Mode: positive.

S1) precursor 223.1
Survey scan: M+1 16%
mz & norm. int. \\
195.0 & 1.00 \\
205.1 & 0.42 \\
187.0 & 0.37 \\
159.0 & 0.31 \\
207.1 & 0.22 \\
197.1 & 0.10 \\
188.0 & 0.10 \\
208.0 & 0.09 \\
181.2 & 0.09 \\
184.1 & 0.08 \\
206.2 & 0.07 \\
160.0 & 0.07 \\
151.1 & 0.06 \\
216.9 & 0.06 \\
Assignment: Composition C11H15N2O3+; not identified further. Another ion of the same compound would help confirm this. tR 773 s. CE 35.

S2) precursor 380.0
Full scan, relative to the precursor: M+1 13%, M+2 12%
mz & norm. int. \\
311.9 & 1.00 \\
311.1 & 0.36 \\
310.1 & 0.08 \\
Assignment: Reads as inorganic or metal-containing ion. This scan alone may not settle the call. (p = 0.78). tR 790 s. CE 35.

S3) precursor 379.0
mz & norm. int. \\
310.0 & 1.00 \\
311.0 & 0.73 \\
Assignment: Reads as inorganic or metal-containing ion. This scan alone may not settle the call. (p = 0.78). tR 792 s. CE 35.

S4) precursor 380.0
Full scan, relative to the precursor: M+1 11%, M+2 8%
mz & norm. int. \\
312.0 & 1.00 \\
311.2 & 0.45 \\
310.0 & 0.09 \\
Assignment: Reads as inorganic or metal-containing ion. This scan alone may not settle the call. (p = 0.78). tR 724 s. CE 35.

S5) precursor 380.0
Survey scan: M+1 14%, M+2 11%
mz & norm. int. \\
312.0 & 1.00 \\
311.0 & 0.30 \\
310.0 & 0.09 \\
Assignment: Reads as inorganic or metal-containing ion. This scan alone may not settle the call. (p = 0.78). tR 722 s. CE 35.

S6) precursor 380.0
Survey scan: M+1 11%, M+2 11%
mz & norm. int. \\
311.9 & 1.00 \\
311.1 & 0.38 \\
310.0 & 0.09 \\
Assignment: Reads as inorganic or metal-containing ion. This scan alone may not settle the call. (p = 0.78). tR 737 s. CE 35.

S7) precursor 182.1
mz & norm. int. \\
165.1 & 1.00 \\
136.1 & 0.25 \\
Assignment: Ion formula probably C9H12NO3+. The spectrum may be mixed. tR 770 s. CE 35.

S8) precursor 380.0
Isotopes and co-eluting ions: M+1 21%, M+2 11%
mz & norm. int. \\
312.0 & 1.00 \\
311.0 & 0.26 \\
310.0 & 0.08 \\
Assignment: Reads as inorganic or metal-containing ion. This scan alone may not settle the call. (p = 0.78). tR 742 s. CE 35.

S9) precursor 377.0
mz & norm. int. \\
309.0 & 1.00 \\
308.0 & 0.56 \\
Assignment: Reads as inorganic or metal-containing ion. This scan alone may not settle the call. (p = 0.78). tR 720 s. CE 35.

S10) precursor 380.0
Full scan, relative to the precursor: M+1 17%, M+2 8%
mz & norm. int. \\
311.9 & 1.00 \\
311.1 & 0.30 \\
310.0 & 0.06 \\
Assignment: Reads as inorganic or metal-containing ion. This scan alone may not settle the call. (p = 0.78). tR 741 s. CE 35.

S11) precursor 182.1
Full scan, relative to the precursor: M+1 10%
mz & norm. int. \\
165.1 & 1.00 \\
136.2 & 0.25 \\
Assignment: Ion formula probably C9H12NO3+. This scan alone may not settle the call. tR 771 s. CE 35.

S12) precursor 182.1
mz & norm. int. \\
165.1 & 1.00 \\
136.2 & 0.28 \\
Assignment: Ion formula probably C9H12NO3+. This scan alone may not settle the call. tR 778 s. CE 35.

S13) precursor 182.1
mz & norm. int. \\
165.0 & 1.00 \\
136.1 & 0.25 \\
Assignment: Ion formula probably C9H12NO3+. This scan alone may not settle the call. The spectrum may be mixed. tR 772 s. CE 35.

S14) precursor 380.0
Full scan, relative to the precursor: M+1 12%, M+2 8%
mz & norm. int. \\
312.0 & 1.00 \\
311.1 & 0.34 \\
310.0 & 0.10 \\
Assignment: Reads as inorganic or metal-containing ion. This scan alone may not settle the call. (p = 0.78). tR 719 s. CE 35.

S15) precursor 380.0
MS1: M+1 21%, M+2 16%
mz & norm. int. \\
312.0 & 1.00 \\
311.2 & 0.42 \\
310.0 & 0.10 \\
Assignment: Reads as inorganic or metal-containing ion. This scan alone may not settle the call. (p = 0.78). tR 751 s. CE 35.

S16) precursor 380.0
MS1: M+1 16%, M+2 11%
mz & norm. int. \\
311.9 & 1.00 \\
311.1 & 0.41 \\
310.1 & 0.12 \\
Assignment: Reads as inorganic or metal-containing ion. (p = 0.80). tR 726 s. CE 35.

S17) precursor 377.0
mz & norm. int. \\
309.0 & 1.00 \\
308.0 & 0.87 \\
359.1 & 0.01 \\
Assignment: Reads as inorganic or metal-containing ion. This scan alone may not settle the call. (p = 0.78). tR 725 s. CE 35.

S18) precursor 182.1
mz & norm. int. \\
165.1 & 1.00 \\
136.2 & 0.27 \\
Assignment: Composition C9H12NO3+; not identified further. This scan alone may not settle the call. (p = 0.92) The spectrum may be mixed. tR 776 s. CE 35.

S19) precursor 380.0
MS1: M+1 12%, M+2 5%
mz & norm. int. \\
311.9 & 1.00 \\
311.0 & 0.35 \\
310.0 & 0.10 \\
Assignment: Reads as inorganic or metal-containing ion. This scan alone may not settle the call. (p = 0.78). tR 748 s. CE 35.

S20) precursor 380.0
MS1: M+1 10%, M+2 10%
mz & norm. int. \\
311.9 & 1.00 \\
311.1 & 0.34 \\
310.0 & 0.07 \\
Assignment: Reads as inorganic or metal-containing ion. (p = 0.80). tR 753 s. CE 35.

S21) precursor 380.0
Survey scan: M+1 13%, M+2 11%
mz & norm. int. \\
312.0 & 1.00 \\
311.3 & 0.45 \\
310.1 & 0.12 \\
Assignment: Reads as inorganic or metal-containing ion. This scan alone may not settle the call. (p = 0.78). tR 788 s. CE 35.

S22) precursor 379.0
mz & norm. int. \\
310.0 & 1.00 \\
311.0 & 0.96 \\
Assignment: Reads as inorganic or metal-containing ion. This scan alone may not settle the call. (p = 0.78). tR 791 s. CE 35.

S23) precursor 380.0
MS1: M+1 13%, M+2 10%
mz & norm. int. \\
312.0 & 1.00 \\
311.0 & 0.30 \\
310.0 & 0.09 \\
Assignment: Reads as inorganic or metal-containing ion. This scan alone may not settle the call. (p = 0.78). tR 744 s. CE 35.

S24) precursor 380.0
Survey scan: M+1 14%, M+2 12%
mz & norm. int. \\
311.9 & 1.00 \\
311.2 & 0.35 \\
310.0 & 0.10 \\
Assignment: Reads as inorganic or metal-containing ion. This scan alone may not settle the call. (p = 0.78). tR 792 s. CE 35.

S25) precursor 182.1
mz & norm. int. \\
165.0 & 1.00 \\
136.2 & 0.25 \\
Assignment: Ion formula probably C9H12NO3+. This scan alone may not settle the call. The spectrum may be mixed. tR 774 s. CE 35.

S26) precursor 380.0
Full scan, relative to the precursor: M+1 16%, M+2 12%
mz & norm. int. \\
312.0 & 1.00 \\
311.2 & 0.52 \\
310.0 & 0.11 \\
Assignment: Reads as inorganic or metal-containing ion. This scan alone may not settle the call. (p = 0.78). tR 739 s. CE 35.

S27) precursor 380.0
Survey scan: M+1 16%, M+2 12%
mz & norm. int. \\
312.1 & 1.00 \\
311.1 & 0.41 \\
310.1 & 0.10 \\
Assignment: Reads as inorganic or metal-containing ion. This scan alone may not settle the call. (p = 0.78). tR 755 s. CE 35.

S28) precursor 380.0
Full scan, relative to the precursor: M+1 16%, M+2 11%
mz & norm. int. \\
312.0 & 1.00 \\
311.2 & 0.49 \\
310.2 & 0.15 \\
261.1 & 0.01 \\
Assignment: Reads as inorganic or metal-containing ion. This scan alone may not settle the call. (p = 0.78). tR 768 s. CE 35.

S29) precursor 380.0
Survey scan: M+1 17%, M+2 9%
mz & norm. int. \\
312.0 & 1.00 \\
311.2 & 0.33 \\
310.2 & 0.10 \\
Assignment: Reads as inorganic or metal-containing ion. This scan alone may not settle the call. (p = 0.78). tR 746 s. CE 35.

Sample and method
Source given for the study: Spinacia oleracea
Mass spectrometer: LTQ-FT (Thermo Fisher Scientific)
Sample: organism: Spinacia oleracea; tissue: leaf; treatment: UV cut film; cultivar: Nihon
Accession: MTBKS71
